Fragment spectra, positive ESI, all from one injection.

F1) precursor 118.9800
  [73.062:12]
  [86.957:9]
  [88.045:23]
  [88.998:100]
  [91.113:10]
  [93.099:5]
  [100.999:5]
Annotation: Likely inorganic or metal-containing ion. A better scan would help confirm this. (p = 0.78). It comes off at 8.3 min.

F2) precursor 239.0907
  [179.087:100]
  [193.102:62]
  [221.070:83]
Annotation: Ion formula probably C12H15O5+. A better scan would help confirm this. Much of the strong signal is not assigned to this ion. It comes off at 10.3 min.

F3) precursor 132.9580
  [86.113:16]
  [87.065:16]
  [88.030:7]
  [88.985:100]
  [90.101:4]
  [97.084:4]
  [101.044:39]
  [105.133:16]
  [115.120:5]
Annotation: Likely inorganic or metal-containing ion. A better scan would help confirm this. (p = 0.62). It comes off at 8.6 min.

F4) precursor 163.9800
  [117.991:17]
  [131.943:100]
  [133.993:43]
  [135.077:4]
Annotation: Likely iron adduct ion: FeC6H6NO+. A better scan would help confirm this. (p = 0.89). It comes off at 8.4 min.

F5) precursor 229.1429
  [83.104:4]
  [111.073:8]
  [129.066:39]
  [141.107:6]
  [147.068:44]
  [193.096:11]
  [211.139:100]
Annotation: Composition C12H21O4+; not identified further. A better scan would help confirm this. Much of the strong signal is not assigned to this ion. It comes off at 9.2 min.

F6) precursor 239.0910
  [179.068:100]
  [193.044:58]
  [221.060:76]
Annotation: Ion formula probably C12H15O5+. A better scan would help confirm this. Much of the strong signal is not assigned to this ion. It comes off at 10.2 min.

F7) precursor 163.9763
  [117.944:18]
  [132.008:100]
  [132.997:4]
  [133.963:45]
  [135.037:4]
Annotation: Likely inorganic or metal-containing ion. A better scan would help confirm this. (p = 0.75). It comes off at 8.7 min.

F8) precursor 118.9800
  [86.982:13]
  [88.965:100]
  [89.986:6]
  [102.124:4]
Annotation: Likely inorganic or metal-containing ion. (p = 0.65). It comes off at 9.0 min.

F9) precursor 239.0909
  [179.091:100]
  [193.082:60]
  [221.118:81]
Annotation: Ion formula probably C12H15O5+. A better scan would help confirm this. It comes off at 10.2 min.

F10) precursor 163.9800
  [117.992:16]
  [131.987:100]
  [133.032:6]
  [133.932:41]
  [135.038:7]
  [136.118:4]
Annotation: Likely inorganic or metal-containing ion. (p = 0.80). It comes off at 9.5 min.

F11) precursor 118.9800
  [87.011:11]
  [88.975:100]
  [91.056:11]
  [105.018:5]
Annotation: Likely inorganic or metal-containing ion. A better scan would help confirm this. (p = 0.78). It comes off at 10.0 min.

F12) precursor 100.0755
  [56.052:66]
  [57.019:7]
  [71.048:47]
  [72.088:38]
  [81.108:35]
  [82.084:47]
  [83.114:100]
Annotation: Ion formula probably C5H10NO+. Much of the strong signal is not assigned to this ion. It comes off at 8.5 min.

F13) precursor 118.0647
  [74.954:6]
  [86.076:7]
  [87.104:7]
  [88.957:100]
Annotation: Ion formula probably C8H8N+. A better scan would help confirm this. Much of the strong signal is not assigned to this ion. It comes off at 8.9 min.

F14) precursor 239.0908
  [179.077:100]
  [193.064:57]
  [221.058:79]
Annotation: Ion formula probably C12H15O5+. A better scan would help confirm this. Much of the strong signal is not assigned to this ion. It comes off at 10.3 min.

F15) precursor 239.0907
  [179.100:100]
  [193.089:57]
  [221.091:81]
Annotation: Ion formula probably C12H15O5+. A better scan would help confirm this. Much of the strong signal is not assigned to this ion. It comes off at 10.3 min.

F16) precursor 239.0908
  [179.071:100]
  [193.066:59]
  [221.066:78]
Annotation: Ion formula probably C12H15O5+. A better scan would help confirm this. Much of the strong signal is not assigned to this ion. It comes off at 10.2 min.

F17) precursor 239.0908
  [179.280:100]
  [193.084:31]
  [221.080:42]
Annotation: Composition C12H15O5+; not identified further. A better scan would help confirm this. Much of the strong signal is not assigned to this ion. It comes off at 10.2 min.

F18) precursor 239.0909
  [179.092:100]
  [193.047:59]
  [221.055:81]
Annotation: Ion formula probably C12H15O5+. A better scan would help confirm this. Much of the strong signal is not assigned to this ion. It comes off at 10.2 min.

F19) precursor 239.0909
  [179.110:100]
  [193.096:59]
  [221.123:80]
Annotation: Ion formula probably C12H15O5+. A better scan would help confirm this. Much of the strong signal is not assigned to this ion. It comes off at 10.3 min.

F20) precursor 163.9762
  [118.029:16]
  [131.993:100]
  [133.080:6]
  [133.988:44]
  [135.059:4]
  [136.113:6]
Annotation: Likely inorganic or metal-containing ion. A better scan would help confirm this. (p = 0.74). It comes off at 9.2 min.

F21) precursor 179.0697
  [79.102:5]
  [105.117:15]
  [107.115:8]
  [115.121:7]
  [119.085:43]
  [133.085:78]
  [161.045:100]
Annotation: Ion formula probably C10H11O3+. A better scan would help confirm this. Much of the strong signal is not assigned to this ion. It comes off at 10.2 min.

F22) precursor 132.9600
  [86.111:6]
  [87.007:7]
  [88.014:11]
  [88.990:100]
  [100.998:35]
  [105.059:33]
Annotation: Likely inorganic or metal-containing ion. A better scan would help confirm this. (p = 0.78). It comes off at 10.1 min.

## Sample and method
Sample origin: Homo sapiens
Mass spectrometer: LTQ Orbitrap Velos (Thermo Scientific)
Preparation in this study: Plasma extraction, reverse phase LC-MS on LTQ Orbitrap Velos, positive electrospray ionization, two analytical batches with pooled QC injections.
Material: maternal plasma
Data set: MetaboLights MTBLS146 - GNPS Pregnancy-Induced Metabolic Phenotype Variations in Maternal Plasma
Keywords: Homo sapiens
